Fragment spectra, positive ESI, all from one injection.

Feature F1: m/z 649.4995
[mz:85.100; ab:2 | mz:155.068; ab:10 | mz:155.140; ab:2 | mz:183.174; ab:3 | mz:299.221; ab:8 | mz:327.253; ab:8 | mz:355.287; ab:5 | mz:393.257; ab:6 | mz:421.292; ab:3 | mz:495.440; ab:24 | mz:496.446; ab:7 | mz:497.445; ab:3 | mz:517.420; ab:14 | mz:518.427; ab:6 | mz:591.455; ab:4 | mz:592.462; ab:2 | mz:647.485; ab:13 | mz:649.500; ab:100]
Ion formula probably C37H70NaO7+. Elutes at 716 s.
Fragment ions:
85.100 = C6H13+
155.068 = C6H12NaO3+
183.174 = C12H23O+
299.221 = C17H31O4+
327.253 = C19H35O4+
393.257 = C21H38NaO5+
421.292 = C23H42NaO5+
517.420 = C31H58NaO4+ (C6H12O3 lost)
591.455 = C34H64NaO6+ (C3H6O lost)
649.500 = C37H70NaO7+ precursor

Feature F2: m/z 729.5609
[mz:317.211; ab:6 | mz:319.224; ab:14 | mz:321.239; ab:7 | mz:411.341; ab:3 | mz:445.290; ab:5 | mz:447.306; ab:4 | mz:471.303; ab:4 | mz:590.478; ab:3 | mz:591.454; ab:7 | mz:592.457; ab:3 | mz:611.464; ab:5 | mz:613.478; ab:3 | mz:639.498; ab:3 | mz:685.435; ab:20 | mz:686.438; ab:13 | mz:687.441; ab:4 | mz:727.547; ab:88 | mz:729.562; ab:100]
Ion formula probably C43H78NaO7+. A better scan would help confirm this. Elutes at 715 s.

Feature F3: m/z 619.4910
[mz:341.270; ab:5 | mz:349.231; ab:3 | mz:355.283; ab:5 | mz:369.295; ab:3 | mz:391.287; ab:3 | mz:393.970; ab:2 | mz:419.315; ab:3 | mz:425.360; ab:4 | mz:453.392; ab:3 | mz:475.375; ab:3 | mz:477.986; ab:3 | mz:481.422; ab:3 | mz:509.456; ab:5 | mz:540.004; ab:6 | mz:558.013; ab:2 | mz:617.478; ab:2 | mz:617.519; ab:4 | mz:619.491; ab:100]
Ion formula probably C36H68NaO6+. Estimated probability 0.64. Elutes at 763 s.
Fragment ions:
341.270 = C20H37O4+
369.295 = C20H42NaO4+
419.315 = C24H44NaO4+
475.375 = C28H52NaO4+ (C8H16O2 lost)
619.491 = C36H68NaO6+ precursor

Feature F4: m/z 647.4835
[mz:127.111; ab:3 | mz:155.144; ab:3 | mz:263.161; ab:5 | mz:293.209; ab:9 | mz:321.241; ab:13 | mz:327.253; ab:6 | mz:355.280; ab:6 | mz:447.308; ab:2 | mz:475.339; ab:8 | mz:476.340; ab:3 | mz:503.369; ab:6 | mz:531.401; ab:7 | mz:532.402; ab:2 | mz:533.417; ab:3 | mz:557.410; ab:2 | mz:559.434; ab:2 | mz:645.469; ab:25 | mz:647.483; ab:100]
Ion formula probably C37H68NaO7+. A better scan would help confirm this. Estimated probability 0.75. Elutes at 664 s.
Fragment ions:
127.111 = C8H15O+
155.144 = C10H19O+
263.161 = C14H24NaO3+
327.253 = C19H35O4+
355.280 = C19H40NaO4+
447.308 = C25H44NaO5+
475.339 = C27H48NaO5+ (C10H20O2 lost)
503.369 = C29H52NaO5+ (C8H16O2 lost)
531.401 = C31H56NaO5+ (C6H12O2 lost)
647.483 = C37H68NaO7+ precursor

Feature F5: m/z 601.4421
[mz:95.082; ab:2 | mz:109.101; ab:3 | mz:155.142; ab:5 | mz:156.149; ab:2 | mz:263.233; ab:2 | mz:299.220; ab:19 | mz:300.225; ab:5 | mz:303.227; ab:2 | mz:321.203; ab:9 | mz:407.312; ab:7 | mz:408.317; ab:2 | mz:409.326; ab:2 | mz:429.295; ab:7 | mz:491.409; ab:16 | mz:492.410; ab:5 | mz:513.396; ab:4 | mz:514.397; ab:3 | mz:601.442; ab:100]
Ion formula probably C35H62NaO6+. Elutes at 682 s.
Fragment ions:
109.101 = C8H13+
155.142 = C10H19O+
263.233 = C16H32NaO+
303.227 = C18H32NaO2+
409.326 = C23H46NaO4+ (C12H16O2 lost)
429.295 = C25H42NaO4+ (C10H20O2 lost)
491.409 = C31H55O4+ (C4H7NaO2 lost)
513.396 = C33H53O4+ (C2H9NaO2 lost)
601.442 = C35H62NaO6+ precursor

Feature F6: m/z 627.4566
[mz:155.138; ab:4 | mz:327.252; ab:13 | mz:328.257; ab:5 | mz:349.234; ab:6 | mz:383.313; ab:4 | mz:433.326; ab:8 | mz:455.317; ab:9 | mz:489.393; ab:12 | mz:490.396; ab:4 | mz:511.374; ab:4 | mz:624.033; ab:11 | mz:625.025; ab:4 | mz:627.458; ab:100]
Likely formula C37H64O6 ([M+Na]+, ion C37H64NaO6+). Likely class: Glycerolipids. A better scan would help confirm this. Estimated probability 0.85. Elutes at 684 s.
Fragment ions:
433.326 = C25H46NaO4+ (C12H18O2 lost)
511.374 = C31H52NaO4+ (C6H12O2 lost)
627.458 = C37H64NaO6+ precursor

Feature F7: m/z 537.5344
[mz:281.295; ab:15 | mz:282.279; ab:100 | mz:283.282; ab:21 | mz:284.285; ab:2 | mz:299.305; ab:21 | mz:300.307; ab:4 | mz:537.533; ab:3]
[M+H]+ of C34H68N2O2; a weak lead is N-[2-(hexadecanoylamino)ethyl]hexadecanamide, CCCCCCCCCCCCCCCC(=O)NCCNC(=O)CCCCCCCCCCCCCCC or something close to it. Likely class: Fatty Acyls. Estimated probability 0.68. Elutes at 720 s.
Candidates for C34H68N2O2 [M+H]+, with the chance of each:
N-[2-(hexadecanoylamino)ethyl]hexadecanamide, CCCCCCCCCCCCCCCC(=O)NCCNC(=O)CCCCCCCCCCCCCCC (68%)
none of these (32%)
Fragment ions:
281.295 = C18H37N2+
282.279 = C18H36NO+
299.305 = C18H39N2O+
537.533 = C34H69N2O2+ precursor

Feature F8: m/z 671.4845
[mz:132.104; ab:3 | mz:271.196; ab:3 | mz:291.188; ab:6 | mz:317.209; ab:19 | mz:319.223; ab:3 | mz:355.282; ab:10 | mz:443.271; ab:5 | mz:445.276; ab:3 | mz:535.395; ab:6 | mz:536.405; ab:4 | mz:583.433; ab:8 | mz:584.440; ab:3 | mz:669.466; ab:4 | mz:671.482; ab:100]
Likely formula C39H68O7 ([M+Na]+, ion C39H68NaO7+). A better scan would help confirm this. Estimated probability 0.75. Elutes at 661 s.
Candidates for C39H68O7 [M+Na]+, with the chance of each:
Uvaricin, CCCCCCCCCCC(OC(C)=O)C1CCC(C2CCC(C(O)CCCCCCCCCCCCC3=CC(C)OC3=O)O2)O1 (19%)
CCCCCCCCCCCCC(OC(C)=O)C1CCC(C(CCCCCCCCCCCCC2=CC(C)OC2=O)OC(C)=O)O1 (5%)
CCCCCCCCCCC(OC(C)=O)C1CCC(C2CCC(C(O)CCCCCCCCCCCCC3C=C(C)OC3=O)O2)O1 (3%)
none of these (73%)
Fragment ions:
319.223 = C18H32NaO3+
671.482 = C39H68NaO7+ precursor

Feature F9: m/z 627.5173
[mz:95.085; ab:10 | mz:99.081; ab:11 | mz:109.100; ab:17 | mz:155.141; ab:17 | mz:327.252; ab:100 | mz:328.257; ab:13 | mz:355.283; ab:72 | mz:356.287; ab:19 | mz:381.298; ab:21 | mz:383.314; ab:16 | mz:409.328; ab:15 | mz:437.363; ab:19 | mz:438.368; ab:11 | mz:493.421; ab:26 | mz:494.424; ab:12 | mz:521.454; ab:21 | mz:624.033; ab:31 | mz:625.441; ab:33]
Ion formula probably C37H71O7+. Elutes at 667 s.
Fragment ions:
95.085 = C7H11+
99.081 = C6H11O+
109.100 = C8H13+
327.252 = C19H35O4+
355.283 = C21H39O4+
381.298 = C23H41O4+
383.314 = C23H43O4+
409.328 = C25H45O4+
437.363 = C27H49O4+ (C10H22O3 lost)
493.421 = C31H57O4+ (C6H14O3 lost)
521.454 = C33H61O4+ (C4H10O3 lost)

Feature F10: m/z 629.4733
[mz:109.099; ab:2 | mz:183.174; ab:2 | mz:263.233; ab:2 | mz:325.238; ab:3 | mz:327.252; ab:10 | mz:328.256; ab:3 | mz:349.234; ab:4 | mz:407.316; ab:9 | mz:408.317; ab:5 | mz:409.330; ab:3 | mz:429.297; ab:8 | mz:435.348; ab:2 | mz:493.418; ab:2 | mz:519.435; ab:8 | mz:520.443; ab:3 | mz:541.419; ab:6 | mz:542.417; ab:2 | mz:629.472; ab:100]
Ion formula probably C37H66NaO6+. Elutes at 713 s.
Fragment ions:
183.174 = C12H23O+
263.233 = C16H32NaO+
325.238 = C19H33O4+
407.316 = C25H43O4+
429.297 = C25H42NaO4+
435.348 = C27H47O4+ (C10H19NaO2 lost)
493.418 = C29H58NaO4+ (C8H8O2 lost)
519.435 = C31H60NaO4+ (C6H6O2 lost)
541.419 = C33H58NaO4+ (C4H8O2 lost)
629.472 = C37H66NaO6+ precursor

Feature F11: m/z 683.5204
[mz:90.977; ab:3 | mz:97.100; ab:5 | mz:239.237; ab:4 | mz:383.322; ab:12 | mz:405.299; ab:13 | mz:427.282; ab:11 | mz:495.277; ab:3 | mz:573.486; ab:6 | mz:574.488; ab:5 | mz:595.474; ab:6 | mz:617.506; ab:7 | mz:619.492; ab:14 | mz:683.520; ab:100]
Ion formula probably C41H72NaO6+. Elutes at 761 s.
Fragment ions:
97.100 = C7H13+
239.237 = C16H31O+
427.282 = C25H40NaO4+
595.474 = C39H63O4+ (C2H9NaO2 lost)
617.506 = C37H70NaO5+ (C4H2O lost)
683.520 = C41H72NaO6+ precursor

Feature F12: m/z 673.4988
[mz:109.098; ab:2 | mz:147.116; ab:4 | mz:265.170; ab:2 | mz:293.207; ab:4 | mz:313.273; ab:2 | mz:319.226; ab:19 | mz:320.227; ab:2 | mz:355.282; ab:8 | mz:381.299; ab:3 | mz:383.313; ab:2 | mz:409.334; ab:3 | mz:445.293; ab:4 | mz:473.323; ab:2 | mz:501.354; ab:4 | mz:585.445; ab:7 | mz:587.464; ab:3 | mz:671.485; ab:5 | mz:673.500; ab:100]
Ion formula probably C39H70NaO7+. Elutes at 674 s.
Fragment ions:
147.116 = C11H15+
293.207 = C16H30NaO3+
313.273 = C19H37O3+
319.226 = C20H31O3+
445.293 = C25H42NaO5+
473.323 = C27H46NaO5+
501.354 = C29H50NaO5+ (C10H20O2 lost)
585.445 = C35H62NaO5+ (C4H8O2 lost)
673.500 = C39H70NaO7+ precursor

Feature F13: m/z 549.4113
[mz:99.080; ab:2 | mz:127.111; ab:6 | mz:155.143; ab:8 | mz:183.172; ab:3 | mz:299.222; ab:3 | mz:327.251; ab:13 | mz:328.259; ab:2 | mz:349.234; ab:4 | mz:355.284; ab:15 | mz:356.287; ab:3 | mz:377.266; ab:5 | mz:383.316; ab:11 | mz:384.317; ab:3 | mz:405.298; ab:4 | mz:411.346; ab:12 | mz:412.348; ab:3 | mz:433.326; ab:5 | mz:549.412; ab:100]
Ion formula probably C31H58NaO6+. Elutes at 671 s.
Fragment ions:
99.080 = C6H11O+
127.111 = C8H15O+
155.143 = C10H19O+
299.222 = C17H31O4+
349.234 = C19H34NaO4+
355.284 = C21H39O4+ (C10H19NaO2 lost)
377.266 = C21H38NaO4+ (C10H20O2 lost)
383.316 = C23H43O4+ (C8H15NaO2 lost)
405.298 = C23H42NaO4+ (C8H16O2 lost)
411.346 = C25H47O4+ (C6H11NaO2 lost)
433.326 = C25H46NaO4+ (C6H12O2 lost)
549.412 = C31H58NaO6+ precursor

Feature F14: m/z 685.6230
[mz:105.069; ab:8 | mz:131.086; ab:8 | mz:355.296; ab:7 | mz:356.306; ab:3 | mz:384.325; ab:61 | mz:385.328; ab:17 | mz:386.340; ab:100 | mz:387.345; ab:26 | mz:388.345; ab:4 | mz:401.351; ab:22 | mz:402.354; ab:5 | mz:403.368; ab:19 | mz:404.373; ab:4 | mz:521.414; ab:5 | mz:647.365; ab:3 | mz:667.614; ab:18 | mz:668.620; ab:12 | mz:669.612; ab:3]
Ion formula probably C44H81N2O3+. Estimated probability 0.59. Elutes at 664 s.
Candidates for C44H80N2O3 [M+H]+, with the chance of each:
CCCCCCCCCCCCCCCCCC(=O)NCc1cccc(CNC(=O)CCCCCCCCCCC(O)CCCCCC)c1 (26%)
none of these (74%)
Fragment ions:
105.069 = C8H9+
384.325 = C26H42NO+
386.340 = C26H44NO+
401.351 = C26H45N2O+
403.368 = C26H47N2O+
667.614 = C44H79N2O2+ (H2O lost)
668.620 = C44H80N2O2+•

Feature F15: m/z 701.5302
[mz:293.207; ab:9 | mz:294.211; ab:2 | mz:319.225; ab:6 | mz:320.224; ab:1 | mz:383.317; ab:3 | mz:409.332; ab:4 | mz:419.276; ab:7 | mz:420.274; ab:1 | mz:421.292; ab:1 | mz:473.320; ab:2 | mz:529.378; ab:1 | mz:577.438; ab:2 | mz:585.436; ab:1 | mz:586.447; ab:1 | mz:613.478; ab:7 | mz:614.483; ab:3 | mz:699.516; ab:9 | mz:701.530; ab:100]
Ion formula probably C41H74NaO7+. Elutes at 699 s.
Fragment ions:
293.207 = C16H30NaO3+
383.317 = C23H43O4+
409.332 = C25H45O4+
473.320 = C27H46NaO5+
577.438 = C33H62NaO6+ (C8H12O lost)
701.530 = C41H74NaO7+ precursor

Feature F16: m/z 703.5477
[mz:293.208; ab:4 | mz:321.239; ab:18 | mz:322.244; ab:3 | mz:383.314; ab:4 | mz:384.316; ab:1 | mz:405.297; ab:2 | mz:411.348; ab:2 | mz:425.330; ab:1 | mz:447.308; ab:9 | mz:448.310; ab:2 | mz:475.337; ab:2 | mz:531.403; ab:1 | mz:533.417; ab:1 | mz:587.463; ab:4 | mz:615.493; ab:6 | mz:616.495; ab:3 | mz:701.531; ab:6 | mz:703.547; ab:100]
Ion formula probably C41H76NaO7+. Elutes at 730 s.
Fragment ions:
293.208 = C16H30NaO3+
411.348 = C25H47O4+
447.308 = C25H44NaO5+
475.337 = C27H48NaO5+
531.403 = C31H56NaO5+ (C10H20O2 lost)
587.463 = C35H64NaO5+ (C6H12O2 lost)
703.547 = C41H76NaO7+ precursor

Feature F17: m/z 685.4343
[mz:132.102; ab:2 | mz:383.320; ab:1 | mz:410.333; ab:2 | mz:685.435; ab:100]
Ion formula probably C42H63NaO4P+. This ion alone may not settle the call. Elutes at 705 s.

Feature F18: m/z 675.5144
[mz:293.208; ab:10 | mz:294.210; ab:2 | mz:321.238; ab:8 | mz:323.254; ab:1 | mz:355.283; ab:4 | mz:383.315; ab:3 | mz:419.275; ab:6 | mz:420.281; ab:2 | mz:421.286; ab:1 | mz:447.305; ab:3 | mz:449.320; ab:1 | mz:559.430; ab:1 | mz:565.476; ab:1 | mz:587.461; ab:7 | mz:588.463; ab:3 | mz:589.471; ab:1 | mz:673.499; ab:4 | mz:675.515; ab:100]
Ion formula probably C39H72NaO7+. Elutes at 697 s.
Fragment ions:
293.208 = C16H30NaO3+
321.238 = C18H34NaO3+
323.254 = C18H36NaO3+
355.283 = C21H39O4+
419.275 = C23H40NaO5+
447.305 = C25H44NaO5+
449.320 = C25H46NaO5+
559.430 = C33H60NaO5+ (C6H12O2 lost)
565.476 = C33H66NaO5+ (C6H6O2 lost)
675.515 = C39H72NaO7+ precursor

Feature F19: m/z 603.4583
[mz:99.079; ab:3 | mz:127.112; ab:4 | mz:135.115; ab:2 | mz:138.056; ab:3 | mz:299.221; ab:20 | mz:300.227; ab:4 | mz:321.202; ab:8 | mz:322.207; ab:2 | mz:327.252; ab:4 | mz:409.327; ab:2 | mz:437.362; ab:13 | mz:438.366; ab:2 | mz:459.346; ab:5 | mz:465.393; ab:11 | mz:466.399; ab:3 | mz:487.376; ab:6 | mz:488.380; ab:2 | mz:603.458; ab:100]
Ion formula probably C35H64NaO6+. Elutes at 705 s.
Fragment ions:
99.079 = C6H11O+
127.112 = C8H15O+
135.115 = C10H15+
299.221 = C17H31O4+
321.202 = C17H30NaO4+
459.346 = C27H48NaO4+ (C8H16O2 lost)
487.376 = C29H52NaO4+ (C6H12O2 lost)
603.458 = C35H64NaO6+ precursor

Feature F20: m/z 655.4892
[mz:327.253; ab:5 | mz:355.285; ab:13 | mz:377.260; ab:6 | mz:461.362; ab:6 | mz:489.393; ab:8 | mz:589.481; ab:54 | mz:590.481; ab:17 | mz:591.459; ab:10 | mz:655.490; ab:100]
Likely formula C39H68O6 ([M+Na]+, ion C39H68NaO6+). Likely class: Glycerolipids. A better scan would help confirm this. Estimated probability 0.76. Elutes at 714 s.
Fragment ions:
327.253 = C19H35O4+
355.285 = C21H39O4+
655.490 = C39H68NaO6+ precursor

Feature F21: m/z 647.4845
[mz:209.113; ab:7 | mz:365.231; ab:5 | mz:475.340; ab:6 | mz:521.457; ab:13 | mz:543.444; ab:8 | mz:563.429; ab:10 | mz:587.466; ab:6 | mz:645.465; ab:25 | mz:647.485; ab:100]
Composition C37H68NaO7+; not identified further. Likely class: Glycerolipids. A better scan would help confirm this. Estimated probability 0.91. Elutes at 689 s.
Fragment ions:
209.113 = C10H18NaO3+
475.340 = C27H48NaO5+ (C10H20O2 lost)
521.457 = C33H61O4+ (C4H7NaO3 lost)
647.485 = C37H68NaO7+ precursor

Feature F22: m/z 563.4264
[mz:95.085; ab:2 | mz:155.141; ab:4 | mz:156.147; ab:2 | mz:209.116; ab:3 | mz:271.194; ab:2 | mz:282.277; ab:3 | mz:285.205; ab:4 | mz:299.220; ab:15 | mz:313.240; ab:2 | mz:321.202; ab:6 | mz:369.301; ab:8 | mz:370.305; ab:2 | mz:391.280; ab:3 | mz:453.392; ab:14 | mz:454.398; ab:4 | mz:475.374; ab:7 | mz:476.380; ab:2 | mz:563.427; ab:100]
Ion formula probably C32H60NaO6+. Elutes at 690 s.
Fragment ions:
95.085 = C7H11+
209.116 = C12H17O3+
285.205 = C16H29O4+
321.202 = C17H30NaO4+
369.301 = C22H41O4+ (C10H19NaO2 lost)
391.280 = C22H40NaO4+ (C10H20O2 lost)
563.427 = C32H60NaO6+ precursor

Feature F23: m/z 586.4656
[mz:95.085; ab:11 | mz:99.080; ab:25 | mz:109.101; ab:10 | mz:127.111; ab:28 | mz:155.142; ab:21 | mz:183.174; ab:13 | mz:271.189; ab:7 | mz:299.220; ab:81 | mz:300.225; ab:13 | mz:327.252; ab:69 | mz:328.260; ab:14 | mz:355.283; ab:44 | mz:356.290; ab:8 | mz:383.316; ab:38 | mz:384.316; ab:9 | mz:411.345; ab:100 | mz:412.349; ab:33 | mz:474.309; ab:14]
Ion formula probably C33H64NO7+. Elutes at 672 s.
Fragment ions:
95.085 = C7H11+
99.080 = C6H11O+
109.101 = C8H13+
127.111 = C8H15O+
155.142 = C10H19O+
183.174 = C12H23O+
271.189 = C15H27O4+
299.220 = C17H31O4+
327.252 = C19H35O4+
355.283 = C21H39O4+
383.316 = C23H43O4+
411.345 = C25H47O4+ (C8H17NO3 lost)

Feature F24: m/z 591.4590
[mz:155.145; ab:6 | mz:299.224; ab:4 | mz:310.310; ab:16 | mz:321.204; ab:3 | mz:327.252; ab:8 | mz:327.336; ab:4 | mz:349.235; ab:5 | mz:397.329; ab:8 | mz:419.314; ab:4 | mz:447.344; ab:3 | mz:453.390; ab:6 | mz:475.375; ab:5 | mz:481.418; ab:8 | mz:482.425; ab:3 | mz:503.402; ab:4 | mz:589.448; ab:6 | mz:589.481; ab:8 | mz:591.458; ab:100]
Composition C34H64NaO6+; not identified further. Likely class: Glycerolipids. Estimated probability 0.91. Elutes at 720 s.
Fragment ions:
327.252 = C19H35O4+
349.235 = C19H34NaO4+
419.314 = C24H44NaO4+ (C10H20O2 lost)
447.344 = C26H48NaO4+ (C8H16O2 lost)
475.375 = C28H52NaO4+ (C6H12O2 lost)
481.418 = C28H58NaO4+ (C6H6O2 lost)
503.402 = C30H56NaO4+ (C4H8O2 lost)
591.458 = C34H64NaO6+ precursor

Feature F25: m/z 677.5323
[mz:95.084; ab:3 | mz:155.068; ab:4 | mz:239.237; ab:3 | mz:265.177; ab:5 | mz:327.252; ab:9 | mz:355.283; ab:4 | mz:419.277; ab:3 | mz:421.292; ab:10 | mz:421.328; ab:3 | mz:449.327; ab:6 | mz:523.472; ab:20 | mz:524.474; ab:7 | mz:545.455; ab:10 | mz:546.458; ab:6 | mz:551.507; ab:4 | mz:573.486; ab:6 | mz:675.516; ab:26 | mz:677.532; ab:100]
Ion formula probably C39H74NaO7+. Likely class: Glycerolipids. Estimated probability 0.80. Elutes at 759 s.
Fragment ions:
155.068 = C6H12NaO3+
239.237 = C16H31O+
419.277 = C23H40NaO5+
421.292 = C23H42NaO5+
523.472 = C33H63O4+ (C6H11NaO3 lost)
545.455 = C33H62NaO4+ (C6H12O3 lost)
677.532 = C39H74NaO7+ precursor

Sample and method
Source given for the study: food metagenome
MS platform: maXis
Study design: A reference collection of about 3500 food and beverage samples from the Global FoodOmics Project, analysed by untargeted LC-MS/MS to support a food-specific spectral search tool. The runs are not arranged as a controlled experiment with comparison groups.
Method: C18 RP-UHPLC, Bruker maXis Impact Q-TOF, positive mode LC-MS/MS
Extract: ethanol
Material: food and beverage
Dataset: Global Foodomics dataset 3500
Keywords: food
Accession: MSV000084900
